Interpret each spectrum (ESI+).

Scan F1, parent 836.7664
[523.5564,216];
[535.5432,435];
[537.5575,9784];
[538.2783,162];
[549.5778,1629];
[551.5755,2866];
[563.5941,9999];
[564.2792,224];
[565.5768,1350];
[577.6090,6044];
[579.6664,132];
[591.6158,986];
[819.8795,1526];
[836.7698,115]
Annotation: The ion is C52H102NO6+. This scan alone may not settle the call. Elutes at 28.1 min.

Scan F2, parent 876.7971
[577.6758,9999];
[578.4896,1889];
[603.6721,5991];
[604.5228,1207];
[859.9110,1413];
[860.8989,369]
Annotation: Best ion formula, uncertain: C55H106NO6+. Elutes at 28.2 min.

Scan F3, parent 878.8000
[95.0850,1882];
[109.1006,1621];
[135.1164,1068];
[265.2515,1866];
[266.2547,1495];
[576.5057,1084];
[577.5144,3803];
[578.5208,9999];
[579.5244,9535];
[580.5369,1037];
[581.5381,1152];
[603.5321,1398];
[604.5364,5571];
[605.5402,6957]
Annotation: By mass alone: 135.1164 C10H15+, 109.1006 C8H13+, 95.0850 C7H11+. Elutes at 28.3 min.

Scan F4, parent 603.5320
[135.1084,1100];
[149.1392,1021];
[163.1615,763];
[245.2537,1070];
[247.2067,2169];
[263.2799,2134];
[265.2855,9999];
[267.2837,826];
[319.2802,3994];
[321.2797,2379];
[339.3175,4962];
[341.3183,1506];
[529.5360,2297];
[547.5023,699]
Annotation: The ion is C39H71O4+. This scan alone may not settle the call. Elutes at 28.4 min.

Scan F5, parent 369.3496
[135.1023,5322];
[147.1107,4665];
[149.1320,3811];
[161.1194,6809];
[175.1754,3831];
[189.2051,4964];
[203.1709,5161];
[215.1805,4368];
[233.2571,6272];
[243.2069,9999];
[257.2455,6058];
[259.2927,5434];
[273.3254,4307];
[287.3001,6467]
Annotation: Best ion formula, uncertain: C27H45+. This scan alone may not settle the call. Much of the strong signal is not assigned to this ion. Elutes at 28.4 min.

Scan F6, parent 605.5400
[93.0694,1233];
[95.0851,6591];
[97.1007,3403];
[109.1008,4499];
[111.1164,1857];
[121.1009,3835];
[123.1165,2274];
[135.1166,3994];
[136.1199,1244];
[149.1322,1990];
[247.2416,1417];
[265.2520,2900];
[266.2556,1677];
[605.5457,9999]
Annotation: By mass alone: 149.1322 C11H17+, 135.1166 C10H15+, 123.1165 C9H15+, 121.1009 C9H13+, 111.1164 C8H15+, 109.1008 C8H13+, 97.1007 C7H13+, 95.0851 C7H11+, 93.0694 C7H9+. Elutes at 28.3 min.

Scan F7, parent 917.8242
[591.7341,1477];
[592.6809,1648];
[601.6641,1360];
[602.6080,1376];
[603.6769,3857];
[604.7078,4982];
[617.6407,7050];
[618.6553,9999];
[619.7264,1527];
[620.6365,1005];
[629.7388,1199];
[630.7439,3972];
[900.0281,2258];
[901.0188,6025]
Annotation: Best ion formula, uncertain: C57H109N2O6+. Another ion of the same compound would help confirm this. Elutes at 28.4 min.

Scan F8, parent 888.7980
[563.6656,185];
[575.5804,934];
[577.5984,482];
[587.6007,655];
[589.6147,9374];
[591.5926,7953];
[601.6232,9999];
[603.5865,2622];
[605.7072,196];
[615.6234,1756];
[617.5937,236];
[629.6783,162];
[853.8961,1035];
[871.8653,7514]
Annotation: The ion is C56H106NO6+. This scan alone may not settle the call. Elutes at 28.1 min.

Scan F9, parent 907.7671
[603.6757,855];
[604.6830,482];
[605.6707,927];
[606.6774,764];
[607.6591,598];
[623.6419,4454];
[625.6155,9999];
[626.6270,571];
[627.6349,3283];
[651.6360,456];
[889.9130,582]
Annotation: The ion is C57H104NaO6+. This scan alone may not settle the call. Elutes at 28.4 min.

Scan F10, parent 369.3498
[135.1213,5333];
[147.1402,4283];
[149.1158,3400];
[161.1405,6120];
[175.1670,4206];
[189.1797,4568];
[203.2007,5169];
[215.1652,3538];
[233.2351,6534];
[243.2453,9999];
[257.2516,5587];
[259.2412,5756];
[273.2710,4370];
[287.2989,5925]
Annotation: Best ion formula, uncertain: C27H45+. This scan alone may not settle the call. Much of the strong signal is not assigned to this ion. Elutes at 28.1 min.

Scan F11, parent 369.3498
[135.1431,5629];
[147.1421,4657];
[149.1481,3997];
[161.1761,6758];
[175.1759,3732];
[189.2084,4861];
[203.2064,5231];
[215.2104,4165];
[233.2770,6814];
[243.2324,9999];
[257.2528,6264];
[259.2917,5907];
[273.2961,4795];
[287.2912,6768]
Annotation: Best ion formula, uncertain: C27H45+. This scan alone may not settle the call. Much of the strong signal is not assigned to this ion. Elutes at 28.0 min.

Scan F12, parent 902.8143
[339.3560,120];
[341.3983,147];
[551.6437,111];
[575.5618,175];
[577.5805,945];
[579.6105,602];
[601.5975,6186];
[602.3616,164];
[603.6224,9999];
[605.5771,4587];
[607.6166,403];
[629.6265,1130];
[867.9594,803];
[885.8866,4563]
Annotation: The ion is C57H108NO6+. This scan alone may not settle the call. Much of the strong signal is not assigned to this ion. Elutes at 28.5 min.

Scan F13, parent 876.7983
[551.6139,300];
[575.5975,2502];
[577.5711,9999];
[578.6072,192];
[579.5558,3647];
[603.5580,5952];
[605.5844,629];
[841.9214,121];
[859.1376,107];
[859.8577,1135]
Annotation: Best ion formula, uncertain: C55H106NO6+. (p = 0.82). Elutes at 28.5 min.
Fragment ions: 603.5580 = C39H73NO3+• | 605.5844 = C40H77O3+

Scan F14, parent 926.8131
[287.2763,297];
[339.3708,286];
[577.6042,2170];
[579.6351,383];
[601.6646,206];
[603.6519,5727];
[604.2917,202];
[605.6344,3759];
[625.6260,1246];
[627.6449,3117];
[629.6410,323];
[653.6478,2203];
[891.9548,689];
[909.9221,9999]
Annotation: Best ion formula, uncertain: C59H108NO6+. Elutes at 28.1 min.

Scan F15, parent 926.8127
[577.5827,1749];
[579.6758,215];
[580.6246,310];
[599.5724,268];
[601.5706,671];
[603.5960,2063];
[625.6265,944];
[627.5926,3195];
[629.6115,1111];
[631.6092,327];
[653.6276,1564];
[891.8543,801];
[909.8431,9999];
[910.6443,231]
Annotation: Best ion formula, uncertain: C59H108NO6+. This scan alone may not settle the call. Much of the strong signal is not assigned to this ion. Elutes at 28.0 min.

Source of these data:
MS platform: LTQ Velos ETD
Run type: pooled QC
Method: LC-MS/MS lipidomics positive mode
Data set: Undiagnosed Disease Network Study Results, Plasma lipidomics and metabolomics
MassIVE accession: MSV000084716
